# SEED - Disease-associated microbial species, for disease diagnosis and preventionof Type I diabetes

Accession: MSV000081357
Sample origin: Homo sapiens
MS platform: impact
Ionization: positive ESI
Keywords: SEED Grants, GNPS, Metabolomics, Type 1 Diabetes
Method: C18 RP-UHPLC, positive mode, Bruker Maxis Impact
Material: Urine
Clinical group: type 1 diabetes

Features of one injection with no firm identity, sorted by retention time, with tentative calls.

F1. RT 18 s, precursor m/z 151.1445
[58.065,16] [C3H8N+ (loss of C3H11NO2)] [59.069,3]
[76.075,100] [C3H10NO+ (loss of C3H9NO)] [77.079,5]
[108.044,4] [109.053,4]
[123.090,6] [135.092,4]
[149.107,4]
Interpretation: Best ion formula, uncertain: C6H19N2O2+. A better scan would help confirm this.

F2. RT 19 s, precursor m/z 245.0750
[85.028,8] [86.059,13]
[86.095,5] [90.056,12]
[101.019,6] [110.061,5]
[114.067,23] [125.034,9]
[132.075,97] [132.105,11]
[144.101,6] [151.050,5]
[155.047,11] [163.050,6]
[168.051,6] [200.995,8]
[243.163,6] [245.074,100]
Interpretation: The ion is C7H14N2NaO6+. This ion alone may not settle the call.

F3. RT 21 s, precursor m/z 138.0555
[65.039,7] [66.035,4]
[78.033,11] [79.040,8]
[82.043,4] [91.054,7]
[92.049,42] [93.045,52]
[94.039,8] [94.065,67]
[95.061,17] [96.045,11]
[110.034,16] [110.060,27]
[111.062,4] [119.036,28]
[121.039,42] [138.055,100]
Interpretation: The ion is C7H8NO2+.

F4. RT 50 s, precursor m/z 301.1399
[79.054,13] [C6H7+] [81.069,41] [C6H9+]
[84.044,66] [C4H6NO+] [85.028,100]
[85.065,15] [C5H9O+] [95.085,19] [C7H11+]
[109.065,52] [C7H9O+] [125.061,17] [C7H9O2+]
[127.076,35] [C7H11O2+] [129.067,15] [C5H9N2O2+]
[130.051,93] [C5H8NO3+] [137.061,61] [C8H9O2+]
[143.120,12] [144.103,24] [C7H14NO2+]
[147.077,18] [C5H11N2O3+] [154.086,28] [C8H12NO2+]
[155.069,11] [189.043,12] [C10H7NO3+•]
Interpretation: Ion C13H21N2O6+, likely [M+H]+ of C13H20N2O6; structure open. Class: Carboxylic acids and derivatives.

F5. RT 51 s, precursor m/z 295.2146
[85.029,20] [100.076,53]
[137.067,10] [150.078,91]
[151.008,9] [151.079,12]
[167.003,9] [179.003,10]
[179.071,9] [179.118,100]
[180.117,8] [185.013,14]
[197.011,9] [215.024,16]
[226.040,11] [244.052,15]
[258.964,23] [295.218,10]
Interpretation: By mass alone: 100.076 C5H10NO+, 85.029 C4H5O2+.

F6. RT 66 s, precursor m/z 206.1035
[69.034,11] [C4H5O+] [83.049,10] [C5H7O+]
[84.959,39] [98.987,21]
[111.044,100] [C6H7O2+ (loss of C2H9NO3)] [116.998,14]
[118.064,14] [129.055,85] [C6H9O3+ (loss of C2H7NO2)]
[132.045,23] [135.044,17] [C8H7O2+ (loss of H9NO3)]
[143.074,10] [144.081,10]
[144.992,9] [146.060,27]
[149.108,13] [153.054,10]
[163.001,8] [178.051,33]
Interpretation: Best ion formula, uncertain: C8H16NO5+. The call may need more than this one scan.
Candidates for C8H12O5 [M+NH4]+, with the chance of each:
2-[(2S,5R)-5-(carboxymethyl)oxolan-2-yl]acetic acid, O=C(O)CC1CCC(CC(=O)O)O1 (0.10)
not listed (0.90)

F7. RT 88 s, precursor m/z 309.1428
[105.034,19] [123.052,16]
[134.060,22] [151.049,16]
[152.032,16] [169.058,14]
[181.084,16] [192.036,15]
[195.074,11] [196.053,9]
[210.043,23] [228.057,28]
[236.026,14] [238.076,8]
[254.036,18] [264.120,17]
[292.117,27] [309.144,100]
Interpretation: Best ion formula, uncertain: C13H22N2NaO5+.

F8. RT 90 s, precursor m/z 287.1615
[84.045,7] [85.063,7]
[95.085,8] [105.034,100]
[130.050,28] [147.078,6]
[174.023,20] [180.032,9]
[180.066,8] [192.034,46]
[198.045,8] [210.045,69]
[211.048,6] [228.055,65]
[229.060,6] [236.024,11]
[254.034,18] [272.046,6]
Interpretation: By mass alone: 130.050 C5H8NO3+, 84.045 C4H6NO+.

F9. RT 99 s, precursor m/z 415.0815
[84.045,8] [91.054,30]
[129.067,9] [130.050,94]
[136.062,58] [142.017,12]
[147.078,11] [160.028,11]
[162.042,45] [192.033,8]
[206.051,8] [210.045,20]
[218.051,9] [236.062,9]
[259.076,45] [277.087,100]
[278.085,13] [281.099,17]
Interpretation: By mass alone: 130.050 C5H8NO3+, 91.054 C7H7+, 84.045 C4H6NO+. Possible markers: 91.054 (benzyl or tropylium).

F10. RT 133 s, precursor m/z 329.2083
[98.989,7] [105.033,6] [C7H5O+]
[116.001,6] [140.108,7] [C8H14NO+]
[149.061,21] [C9H9O2+] [162.114,16] [C7H16NO3+]
[163.007,10] [168.102,100] [C9H14NO2+]
[169.107,9] [181.019,19]
[184.007,6] [186.112,9] [C9H16NO3+]
[199.029,23] [203.059,7]
[217.038,25] [262.992,6]
[281.003,6] [329.207,17] [precursor]
Interpretation: Ion C16H29N2O5+, likely [M+H]+ of C16H28N2O5; structure open.
Candidates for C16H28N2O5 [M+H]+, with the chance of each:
C[N+](C)(C)CC(CC(=O)[O-])OC(=O)CCC(=O)N1CCCCC1 (in silico) (0.17)
not listed (0.83)

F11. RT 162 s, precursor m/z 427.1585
[116.071,7] [C5H10NO2+] [141.019,6] [C6H5O4+]
[150.078,100] [C6H8N5+] [151.081,10]
[195.136,10] [C8H15N6+] [205.006,9]
[223.021,7] [233.004,7]
[248.166,8] [249.111,14]
[251.128,25] [253.141,6]
[260.063,10] [C7H10N5O6+] [264.122,26]
[278.069,8] [295.115,12] [C11H15N6O4+]
[341.154,6] [389.168,8]
Interpretation: Best ion formula, uncertain: C16H23N6O8+.
Candidates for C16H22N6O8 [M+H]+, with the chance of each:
CC(O)C(NC(=O)N(C)c1ncnc2c1ncn2C1OC(CO)C(O)C1O)C(=O)O (0.39)
not listed (0.61)

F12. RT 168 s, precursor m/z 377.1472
[107.084,7] [121.101,7] [C9H13+]
[123.082,7] [C8H11O+] [131.086,6] [C10H11+]
[137.098,6] [149.062,5]
[149.097,18] [C10H13O+] [165.092,6] [C10H13O2+]
[167.108,24] [C10H15O2+] [172.089,12] [C12H12O+•]
[185.119,6] [198.065,7]
[216.077,15] [C11H10N3O2+] [243.089,100] [C12H11N4O2+]
[244.092,11] [273.067,11]
[359.143,9] [377.148,30] [precursor]
Interpretation: Tentatively Riboflavin, Cc1cc2nc3c(=O)[nH]c(=O)nc-3n(CC(O)C(O)C(O)CO)c2cc1C (C17H20N4O6, [M+H]+). A better scan would help confirm this.
Candidates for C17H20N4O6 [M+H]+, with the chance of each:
Riboflavin, Cc1cc2nc3c(=O)[nH]c(=O)nc-3n(CC(O)C(O)C(O)CO)c2cc1C (0.68)
Cc1cc2nc(-c3nnco3)c(=O)n(CC(O)C(O)C(O)CO)c2cc1C (0.05)
Cc1cc2nc3[nH]c(=O)n(CC(O)C(O)C(O)CO)c(=O)c3nc2cc1C (0.04)
not listed (0.23)

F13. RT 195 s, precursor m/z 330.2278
[85.028,100] [C4H5O2+] [105.070,16] [C8H9+]
[107.085,19] [C8H11+] [109.101,34]
[123.117,20] [C9H15+] [133.102,28] [C10H13+]
[139.111,30] [144.104,17]
[145.050,21] [C6H9O4+] [149.060,43] [C9H9O2+]
[149.097,31] [C10H13O+] [151.111,29]
[157.050,16] [C7H9O4+] [167.107,45] [C10H15O2+]
[202.108,24] [C9H16NO4+] [253.146,19]
[328.211,37] [330.227,54] [precursor]
Interpretation: A weak lead: CAR 10:1;O, C17H31NO5, [M+H]+.

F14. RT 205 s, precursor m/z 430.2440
[98.977,5] [102.092,5] [C5H12NO+]
[115.039,18] [C5H7O3+] [123.116,25] [C9H15+]
[133.103,5] [144.982,5]
[159.065,26] [C7H11O4+] [170.060,8] [C11H8NO+]
[175.112,5] [C12H15O+] [216.124,100] [C10H18NO4+]
[217.128,11] [218.123,5]
[221.080,24] [239.090,6]
[251.126,7] [253.142,26]
[257.137,5] [430.245,9] [precursor]
Interpretation: Ion C21H36NO8+, likely [M+H]+ of C21H35NO8; structure open. A better scan would help confirm this.
Candidates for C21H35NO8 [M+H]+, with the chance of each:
COC(=O)CCC(=O)OCCN1C(C)(C)CC(OC(=O)CCC(=O)OC)CC1(C)C (0.25)
CC1(C)CC(OC(=O)CCCC(=O)O)CC(C)(C)N1CCOC(=O)CCCC(=O)O (in silico) (0.05)
not listed (0.70)

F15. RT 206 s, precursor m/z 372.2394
[79.054,8] [C6H7+] [81.069,16] [C6H9+]
[93.069,8] [105.070,14] [C8H9+]
[107.086,13] [C8H11+] [121.100,8]
[123.117,26] [C9H15+] [125.097,12] [C8H13O+]
[133.101,38] [C10H13+] [135.117,9] [C10H15+]
[144.104,18] [149.061,14] [C9H9O2+]
[151.113,34] [C10H15O+] [169.124,11] [C10H17O2+]
[170.060,10] [C11H8NO+] [215.139,8]
[295.154,12] [C16H23O5+ (loss of C3H11NO)] [372.239,100] [precursor]
Interpretation: Ion C19H34NO6+, likely [M+H]+ of C19H33NO6; structure open.

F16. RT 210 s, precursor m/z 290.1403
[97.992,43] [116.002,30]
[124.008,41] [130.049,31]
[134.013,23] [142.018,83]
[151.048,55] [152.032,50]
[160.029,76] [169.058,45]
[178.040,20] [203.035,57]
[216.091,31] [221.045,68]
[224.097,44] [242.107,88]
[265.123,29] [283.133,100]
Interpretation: By mass alone: 130.049 C5H8NO3+.

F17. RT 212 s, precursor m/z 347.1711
[85.027,6] [93.069,24]
[95.012,5] [95.085,14]
[105.069,3] [107.086,59] [C8H11+]
[113.022,5] [131.034,6] [C5H7O4+]
[135.117,100] [C10H15+] [136.121,6]
[141.018,55] [C6H5O4+] [142.021,4]
[153.128,51] [C10H17O+] [154.132,4]
[159.029,11] [C6H7O5+] [171.136,5]
[245.072,4] [263.080,5]
Interpretation: Ion C16H27O8+, likely [M+H]+ of C16H26O8; structure open.

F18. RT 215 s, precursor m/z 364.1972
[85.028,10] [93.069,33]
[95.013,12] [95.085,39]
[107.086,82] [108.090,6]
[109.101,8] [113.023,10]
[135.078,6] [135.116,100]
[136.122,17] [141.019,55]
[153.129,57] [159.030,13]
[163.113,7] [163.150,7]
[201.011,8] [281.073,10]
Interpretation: Best ion formula, uncertain: C16H30NO8+. This ion alone may not settle the call.

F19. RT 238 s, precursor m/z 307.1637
[79.054,7] [C6H7+] [81.069,13] [C6H9+]
[85.028,100] [C4H5O2+] [93.070,5] [C7H9+]
[105.070,8] [C8H9+] [107.085,3]
[121.102,5] [C9H13+] [131.086,4]
[144.103,13] [C7H14NO2+] [149.097,4] [C10H13O+]
[157.050,10] [C7H9O4+] [251.129,4] [C14H19O4+ (loss of H5N2Na)]
[307.164,4] [precursor]
Interpretation: Best ion formula, uncertain: C14H24N2NaO4+. This ion alone may not settle the call.

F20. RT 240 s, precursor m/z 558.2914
[141.020,23] [C6H5O4+] [159.031,20]
[253.196,32] [C19H25+] [271.206,27] [C19H27O+]
[277.196,20] [C21H25+] [283.207,28] [C20H27O+]
[295.207,66] [C21H27O+] [296.209,18]
[301.217,43] [C20H29O2+] [311.201,12]
[313.217,100] [C21H29O2+] [314.222,24]
[329.212,43] [C21H29O3+] [331.227,93] [C21H31O3+]
[332.232,15] [347.222,57] [C21H31O4+]
[348.227,13] [349.236,13]
Interpretation: Ion C27H44NO11+, likely [M+NH4]+ of C27H40O11; structure open. Class: Steroids and steroid derivatives.

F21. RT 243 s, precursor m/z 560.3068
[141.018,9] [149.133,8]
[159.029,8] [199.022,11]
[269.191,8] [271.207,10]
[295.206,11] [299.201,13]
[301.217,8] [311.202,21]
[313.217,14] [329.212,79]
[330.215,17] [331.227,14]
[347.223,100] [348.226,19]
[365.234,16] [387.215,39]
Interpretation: Best ion formula, uncertain: C27H46NO11+.

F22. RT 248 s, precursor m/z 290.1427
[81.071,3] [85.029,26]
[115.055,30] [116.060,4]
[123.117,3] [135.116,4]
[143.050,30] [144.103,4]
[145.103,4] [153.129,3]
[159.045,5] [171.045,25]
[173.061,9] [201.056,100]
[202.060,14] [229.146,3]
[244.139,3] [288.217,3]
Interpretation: Best ion formula, uncertain: C13H24NO4S+. A better scan would help confirm this.

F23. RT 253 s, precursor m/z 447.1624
[91.053,13] [113.026,6]
[135.081,18] [C9H11O+] [159.117,10] [C12H15+]
[161.133,9] [C12H17+] [181.086,100] [C10H13O3+]
[182.091,8] [191.145,8] [C13H19O+]
[199.022,9] [C6H8NaO6+] [209.158,6]
[219.138,7] [C14H19O2+] [233.155,8] [C15H21O2+]
[235.134,18] [C14H19O3+] [237.150,28] [C14H21O3+]
[269.114,6] [271.128,7]
[273.145,6] [305.129,7]
Interpretation: Ion C21H28NaO9+, likely [M+Na]+ of C21H28O9; structure open. This ion alone may not settle the call.

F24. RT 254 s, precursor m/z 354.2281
[85.028,11] [93.069,12] [C7H9+]
[95.086,20] [C7H11+] [107.086,9] [C8H11+]
[123.116,8] [133.102,36] [C10H13+]
[135.114,8] [145.102,8] [C11H13+]
[151.112,100] [C10H15O+] [152.111,17]
[159.117,8] [C12H15+] [175.113,10] [C12H15O+]
[189.053,24] [217.160,20] [C15H21O+]
[235.171,18] [C15H23O2+] [274.144,33] [C16H20NO3+ (loss of C3H12O2)]
[275.149,9] [354.228,53] [precursor]
Interpretation: Best ion formula, uncertain: C19H32NO5+.
Candidates, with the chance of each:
CCC=CCC1C(=O)CCC1CC(=O)OC(CC(=O)[O-])C[N+](C)(C)C as [M+H]+ (in silico) (0.12)
C=C(C)C(=O)OC12CC3CC(CC(OC(=O)OC(C)(C)C)(C3)C1)C2 as [M+NH4]+ (0.09)
not listed (0.79)

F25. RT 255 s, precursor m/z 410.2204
[81.070,18] [C6H9+] [95.086,15] [C7H11+]
[97.063,11] [119.085,22] [C9H11+]
[135.081,17] [C9H11O+] [135.117,59] [C10H15+]
[137.133,75] [C10H17+] [141.019,27] [C6H5O4+]
[153.128,100] [C10H17O+] [161.133,46] [C12H17+]
[171.139,25] [C10H19O2+] [179.143,59] [C12H19O+]
[181.085,22] [197.154,21] [C12H21O2+]
[231.141,74] [235.133,12]
[237.148,23] [392.213,24] [C18H34NO6S+ (loss of H2O)]
Interpretation: Best ion formula, uncertain: C18H36NO7S+. A better scan would help confirm this.
